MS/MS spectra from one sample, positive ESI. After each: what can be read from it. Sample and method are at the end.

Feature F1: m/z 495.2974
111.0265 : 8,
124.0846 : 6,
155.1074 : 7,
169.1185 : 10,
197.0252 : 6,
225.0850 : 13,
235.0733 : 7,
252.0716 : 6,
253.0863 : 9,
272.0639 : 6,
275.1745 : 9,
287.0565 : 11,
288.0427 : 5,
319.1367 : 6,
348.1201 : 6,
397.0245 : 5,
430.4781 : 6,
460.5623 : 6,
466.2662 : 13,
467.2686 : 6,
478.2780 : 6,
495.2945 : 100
Ion formula C28H39N4O4+; adduct and structure open. This scan alone may not settle the call. Retention 2.3 min.

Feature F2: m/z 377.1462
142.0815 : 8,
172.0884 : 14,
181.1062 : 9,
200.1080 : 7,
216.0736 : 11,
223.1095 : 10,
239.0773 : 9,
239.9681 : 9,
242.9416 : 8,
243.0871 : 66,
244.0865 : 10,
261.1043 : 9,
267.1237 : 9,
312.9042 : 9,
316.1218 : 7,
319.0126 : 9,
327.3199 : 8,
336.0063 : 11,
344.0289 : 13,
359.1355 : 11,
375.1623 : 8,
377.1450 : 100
Fragment formulas: 359.1355 C17H19N4O5+, 244.0865 C16H10N3+, 223.1095 C11H15N2O3+. Tentatively Riboflavin, Cc1cc2nc3c(=O)[nH]c(=O)nc-3n(CC(O)C(O)C(O)CO)c2cc1C (C17H20N4O6, [M+H]+). Class: Pteridines and derivatives. Estimated probability 0.58. Retention 2.3 min.
Candidates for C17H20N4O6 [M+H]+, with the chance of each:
Riboflavin, Cc1cc2nc3c(=O)[nH]c(=O)nc-3n(CC(O)C(O)C(O)CO)c2cc1C, p=0.58
Cc1ccc2c(nc3c(=O)[nH]c(=O)nc-3n2CC(O)C(O)C(O)CO)c1C, p=0.13
other, p=0.29

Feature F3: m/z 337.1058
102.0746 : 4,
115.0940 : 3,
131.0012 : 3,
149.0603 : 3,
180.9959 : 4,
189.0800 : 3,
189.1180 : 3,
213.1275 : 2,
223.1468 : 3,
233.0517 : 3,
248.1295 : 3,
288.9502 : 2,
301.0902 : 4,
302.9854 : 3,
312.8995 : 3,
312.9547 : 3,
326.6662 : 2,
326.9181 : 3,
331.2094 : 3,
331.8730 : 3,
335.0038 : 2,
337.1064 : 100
Ion formula probably C18H18NaO5+. Another ion of the same compound would help confirm this. Retention 2.0 min.

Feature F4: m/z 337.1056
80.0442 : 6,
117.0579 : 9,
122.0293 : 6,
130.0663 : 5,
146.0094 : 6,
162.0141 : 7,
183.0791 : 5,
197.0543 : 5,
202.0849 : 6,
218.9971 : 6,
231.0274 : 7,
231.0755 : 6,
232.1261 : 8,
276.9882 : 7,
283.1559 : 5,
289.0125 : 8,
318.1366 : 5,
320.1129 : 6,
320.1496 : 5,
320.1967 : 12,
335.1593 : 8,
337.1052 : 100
Ion formula probably C18H18NaO5+. Another ion of the same compound would help confirm this. Retention 0.6 min.

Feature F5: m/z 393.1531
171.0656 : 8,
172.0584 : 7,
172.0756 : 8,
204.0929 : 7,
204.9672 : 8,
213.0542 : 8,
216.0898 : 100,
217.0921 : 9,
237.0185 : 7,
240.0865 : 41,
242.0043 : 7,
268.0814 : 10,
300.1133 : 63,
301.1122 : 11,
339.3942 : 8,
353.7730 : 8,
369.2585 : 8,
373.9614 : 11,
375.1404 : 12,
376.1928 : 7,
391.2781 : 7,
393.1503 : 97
C16H21N6O6+; most likely C16H20N6O6 as [M+H]+. No structure assigned. This scan alone may not settle the call. Estimated probability 0.71. Retention 2.3 min.
Candidates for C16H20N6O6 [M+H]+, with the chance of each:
COC(=O)NC(C(=O)OC)C(O)Cc1c(C)nc2n(C)c3nc[nH]c3c(=O)n12, p=0.28
other, p=0.72

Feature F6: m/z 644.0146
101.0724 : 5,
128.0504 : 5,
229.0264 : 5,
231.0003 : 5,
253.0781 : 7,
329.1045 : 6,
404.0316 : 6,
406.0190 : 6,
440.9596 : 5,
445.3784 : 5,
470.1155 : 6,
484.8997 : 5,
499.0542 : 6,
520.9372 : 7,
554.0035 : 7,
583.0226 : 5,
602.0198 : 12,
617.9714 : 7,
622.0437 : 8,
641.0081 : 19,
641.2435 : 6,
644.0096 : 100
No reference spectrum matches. No formula scored well. Low-mass fragments fit 128.0504 C9H6N+, 101.0724 C4H9N2O+. Retention 2.3 min.

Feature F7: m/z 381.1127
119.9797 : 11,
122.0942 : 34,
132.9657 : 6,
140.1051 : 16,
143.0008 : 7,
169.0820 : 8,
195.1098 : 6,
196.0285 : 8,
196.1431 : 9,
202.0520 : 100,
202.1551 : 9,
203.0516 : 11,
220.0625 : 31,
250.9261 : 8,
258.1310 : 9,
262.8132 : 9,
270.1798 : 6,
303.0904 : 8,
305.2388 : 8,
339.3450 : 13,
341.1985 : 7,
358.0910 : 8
Tentatively Cyclamate, O=S(=O)(O)NC1CCCCC1 (C6H13NO3S, [2M+Na]+). Another ion of the same compound would help confirm this. Estimated probability 0.51. Retention 0.9 min.

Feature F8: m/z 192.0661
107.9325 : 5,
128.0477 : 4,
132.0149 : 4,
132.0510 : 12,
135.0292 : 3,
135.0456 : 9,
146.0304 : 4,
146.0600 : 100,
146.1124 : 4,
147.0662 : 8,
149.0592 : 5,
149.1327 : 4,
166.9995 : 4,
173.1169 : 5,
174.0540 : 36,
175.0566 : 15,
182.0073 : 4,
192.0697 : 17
[M+H]+ of C10H9NO3, probably (2-oxo-2,3-dihydro-1H-indol-3-yl)acetic acid, O=C(O)CC1C(O)=Nc2ccccc21. This scan alone may not settle the call. Estimated probability 0.73. Retention 2.2 min.
Candidates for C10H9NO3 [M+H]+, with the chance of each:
(2-oxo-2,3-dihydro-1H-indol-3-yl)acetic acid, O=C(O)CC1C(O)=Nc2ccccc21, p=0.73
4-hydroxy-1,2-dihydroquinoline-2-carboxylic acid, O=C(O)C1C=C(O)c2ccccc2N1, p=0.03
other, p=0.24

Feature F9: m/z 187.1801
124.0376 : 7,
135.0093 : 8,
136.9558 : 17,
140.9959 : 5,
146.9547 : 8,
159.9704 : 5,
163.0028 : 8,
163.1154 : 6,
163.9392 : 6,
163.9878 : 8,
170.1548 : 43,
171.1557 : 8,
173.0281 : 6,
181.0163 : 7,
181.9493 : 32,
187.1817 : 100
Ion formula C10H23N2O+; adduct and structure open. This scan alone may not settle the call. Retention 1.8 min.

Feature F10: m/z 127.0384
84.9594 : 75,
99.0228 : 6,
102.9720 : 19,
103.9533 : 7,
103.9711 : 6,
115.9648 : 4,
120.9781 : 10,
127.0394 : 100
Reads as inorganic or metal-containing ion. Estimated probability 0.80. Retention 0.6 min.

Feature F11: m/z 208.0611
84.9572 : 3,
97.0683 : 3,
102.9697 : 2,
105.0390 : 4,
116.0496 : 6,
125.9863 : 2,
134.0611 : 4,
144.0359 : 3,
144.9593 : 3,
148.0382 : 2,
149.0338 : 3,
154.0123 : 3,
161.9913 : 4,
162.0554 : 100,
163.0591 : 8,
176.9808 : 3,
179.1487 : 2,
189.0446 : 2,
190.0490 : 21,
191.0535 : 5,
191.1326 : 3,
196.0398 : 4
C10H10NO4+; most likely C10H9NO4 as [M+H]+. No structure assigned. This scan alone may not settle the call. Estimated probability 0.92. Retention 1.5 min.
Candidates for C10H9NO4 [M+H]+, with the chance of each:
2-(6-hydroxy-2-oxo-1,3-dihydroindol-3-yl)acetic acid, O=C(O)CC1C(=O)Nc2cc(O)ccc21, p=0.15
2-(5-hydroxy-2-oxo-1,3-dihydroindol-3-yl)acetic acid, O=C(O)CC1C(=O)Nc2ccc(O)cc21 (in silico), p=0.06
other, p=0.79

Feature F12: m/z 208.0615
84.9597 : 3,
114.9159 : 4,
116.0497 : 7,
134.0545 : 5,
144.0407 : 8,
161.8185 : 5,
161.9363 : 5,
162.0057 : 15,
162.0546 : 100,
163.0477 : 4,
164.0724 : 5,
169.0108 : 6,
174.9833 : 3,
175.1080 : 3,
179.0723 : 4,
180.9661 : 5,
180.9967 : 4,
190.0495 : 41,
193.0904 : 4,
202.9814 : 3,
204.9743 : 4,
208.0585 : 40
C10H10NO4+; most likely C10H9NO4 as [M+H]+. No structure assigned. This scan alone may not settle the call. Estimated probability 0.92. Retention 1.5 min.

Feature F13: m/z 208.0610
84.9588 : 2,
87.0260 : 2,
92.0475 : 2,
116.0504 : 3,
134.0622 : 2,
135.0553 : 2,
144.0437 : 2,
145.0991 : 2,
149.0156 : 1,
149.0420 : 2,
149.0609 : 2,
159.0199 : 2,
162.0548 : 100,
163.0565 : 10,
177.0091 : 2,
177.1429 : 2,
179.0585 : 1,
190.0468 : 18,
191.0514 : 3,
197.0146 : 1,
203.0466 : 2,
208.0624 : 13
C10H10NO4+; most likely C10H9NO4 as [M+H]+. No structure assigned. This scan alone may not settle the call. Estimated probability 0.92. Retention 1.6 min.

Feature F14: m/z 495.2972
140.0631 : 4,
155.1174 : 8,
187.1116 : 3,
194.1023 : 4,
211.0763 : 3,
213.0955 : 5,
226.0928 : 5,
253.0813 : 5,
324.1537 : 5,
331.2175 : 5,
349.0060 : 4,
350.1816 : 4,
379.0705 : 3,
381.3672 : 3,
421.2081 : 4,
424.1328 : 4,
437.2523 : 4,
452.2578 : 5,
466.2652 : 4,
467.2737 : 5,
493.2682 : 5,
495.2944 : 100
Ion formula C28H39N4O4+; adduct and structure open. This scan alone may not settle the call. Retention 2.3 min.

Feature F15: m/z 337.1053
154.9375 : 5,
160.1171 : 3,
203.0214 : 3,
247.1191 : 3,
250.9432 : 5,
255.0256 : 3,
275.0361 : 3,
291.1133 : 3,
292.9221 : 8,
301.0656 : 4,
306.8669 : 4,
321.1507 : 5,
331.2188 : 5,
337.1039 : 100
Ion formula C18H18NaO5+; adduct and structure open. Another ion of the same compound would help confirm this. Retention 1.8 min.

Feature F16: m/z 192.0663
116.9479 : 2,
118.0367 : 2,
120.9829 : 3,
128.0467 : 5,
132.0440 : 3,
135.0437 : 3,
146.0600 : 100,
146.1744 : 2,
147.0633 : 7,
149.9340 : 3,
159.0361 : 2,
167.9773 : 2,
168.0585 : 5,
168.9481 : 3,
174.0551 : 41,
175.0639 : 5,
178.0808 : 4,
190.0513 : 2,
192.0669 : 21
Fragment formulas: 174.0551 C10H8NO2+, 146.0600 C9H8NO+. [M+H]+ of C10H9NO3, probably (2-oxo-2,3-dihydro-1H-indol-3-yl)acetic acid, O=C(O)CC1C(O)=Nc2ccccc21. Estimated probability 0.77. Retention 2.2 min.
Candidates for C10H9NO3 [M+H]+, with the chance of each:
(2-oxo-2,3-dihydro-1H-indol-3-yl)acetic acid, O=C(O)CC1C(O)=Nc2ccccc21, p=0.77
4-hydroxy-1,2-dihydroquinoline-2-carboxylic acid, O=C(O)C1C=C(O)c2ccccc2N1, p=0.03
other, p=0.20

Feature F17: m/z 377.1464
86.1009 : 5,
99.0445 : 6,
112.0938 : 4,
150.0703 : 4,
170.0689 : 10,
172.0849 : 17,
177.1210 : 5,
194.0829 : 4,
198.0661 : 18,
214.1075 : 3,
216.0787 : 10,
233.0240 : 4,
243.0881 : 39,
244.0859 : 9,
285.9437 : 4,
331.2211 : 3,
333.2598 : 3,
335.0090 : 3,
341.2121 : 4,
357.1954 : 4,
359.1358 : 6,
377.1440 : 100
Assigned ions: 359.1358 C17H19N4O5+, 244.0859 C16H10N3+, 198.0661 C11H8N3O+, 99.0445 C5H7O2+. Tentatively Riboflavin, Cc1cc2nc3c(=O)[nH]c(=O)nc-3n(CC(O)C(O)C(O)CO)c2cc1C (C17H20N4O6, [M+H]+). Estimated probability 0.58. Retention 2.3 min.
Candidates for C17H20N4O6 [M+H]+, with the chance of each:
Riboflavin, Cc1cc2nc3c(=O)[nH]c(=O)nc-3n(CC(O)C(O)C(O)CO)c2cc1C, p=0.58
Cc1ccc2c(nc3c(=O)[nH]c(=O)nc-3n2CC(O)C(O)C(O)CO)c1C, p=0.10
Cc1cc2nc3c(=O)n(O)c(=O)nc-3n(CC(O)C(O)CCO)c2cc1C (in silico), p=0.03
other, p=0.29

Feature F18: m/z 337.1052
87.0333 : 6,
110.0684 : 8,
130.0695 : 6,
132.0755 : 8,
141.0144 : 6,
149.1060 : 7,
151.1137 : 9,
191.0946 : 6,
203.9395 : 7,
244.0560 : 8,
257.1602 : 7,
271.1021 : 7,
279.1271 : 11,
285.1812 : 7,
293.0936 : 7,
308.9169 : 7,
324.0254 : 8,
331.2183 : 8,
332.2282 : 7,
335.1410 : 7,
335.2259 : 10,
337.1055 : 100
Ion formula probably C18H18NaO5+. Another ion of the same compound would help confirm this. Retention 0.6 min.

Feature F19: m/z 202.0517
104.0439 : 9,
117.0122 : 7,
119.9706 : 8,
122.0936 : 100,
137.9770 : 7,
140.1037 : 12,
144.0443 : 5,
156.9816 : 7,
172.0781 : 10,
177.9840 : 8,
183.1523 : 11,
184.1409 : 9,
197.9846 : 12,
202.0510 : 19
Fragments: 144.0443 C4H11NNaOS+, 122.0936 C6H13NNa+. [M+Na]+ of C6H13NO3S, probably Cyclamate, O=S(=O)(O)NC1CCCCC1. Estimated probability 0.78. Retention 0.8 min.
Candidates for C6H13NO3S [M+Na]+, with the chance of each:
Cyclamate, O=S(=O)(O)NC1CCCCC1, p=0.78
other, p=0.22

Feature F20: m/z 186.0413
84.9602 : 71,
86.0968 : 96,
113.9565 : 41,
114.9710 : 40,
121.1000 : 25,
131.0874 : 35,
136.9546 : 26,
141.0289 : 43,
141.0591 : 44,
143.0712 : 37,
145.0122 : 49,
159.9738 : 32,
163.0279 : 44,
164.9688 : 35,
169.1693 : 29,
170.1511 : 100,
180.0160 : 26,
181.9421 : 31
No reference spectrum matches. No formula scored well. Retention 1.1 min.

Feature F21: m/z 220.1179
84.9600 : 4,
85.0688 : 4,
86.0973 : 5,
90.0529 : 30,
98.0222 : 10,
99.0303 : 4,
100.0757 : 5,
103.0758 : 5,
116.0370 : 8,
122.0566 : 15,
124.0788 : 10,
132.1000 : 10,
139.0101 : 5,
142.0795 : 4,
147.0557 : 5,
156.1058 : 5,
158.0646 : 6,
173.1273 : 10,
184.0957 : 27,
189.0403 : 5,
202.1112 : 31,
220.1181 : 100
Fragments: 184.0957 C9H14NO3+, 103.0758 C5H11O2+, 100.0757 C5H10NO+, 86.0973 C5H12N+. Ion formula C9H18NO5+; adduct and structure open. Retention 0.6 min.

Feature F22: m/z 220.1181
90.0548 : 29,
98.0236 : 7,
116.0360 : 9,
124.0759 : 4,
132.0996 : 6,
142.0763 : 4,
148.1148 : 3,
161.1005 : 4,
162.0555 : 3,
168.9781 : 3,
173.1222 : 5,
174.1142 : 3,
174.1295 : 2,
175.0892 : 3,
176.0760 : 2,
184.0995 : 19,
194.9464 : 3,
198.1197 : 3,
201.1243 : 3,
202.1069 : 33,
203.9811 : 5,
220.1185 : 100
Tentatively pantothenic acid, CC(C)(CO)C(O)C(=O)NCCC(=O)O (C9H17NO5, [M+H]+). This scan alone may not settle the call. Estimated probability 0.52. Retention 0.6 min.
Candidates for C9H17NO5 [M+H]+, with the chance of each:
pantothenic acid, CC(C)(CO)C(O)C(=O)NCCC(=O)O, p=0.52
other, p=0.48

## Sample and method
Organism or sample type: Homo sapiens
Instrument: impact
Sample: clinical group: healthy; material: feces; time: day 24; method: C18 reverse phase, ESI positive, Maxis Impact HD; extract: ethanol-water (9:1)
Study: Malawi Legume Study
Keywords: Stool, metabolomics
MassIVE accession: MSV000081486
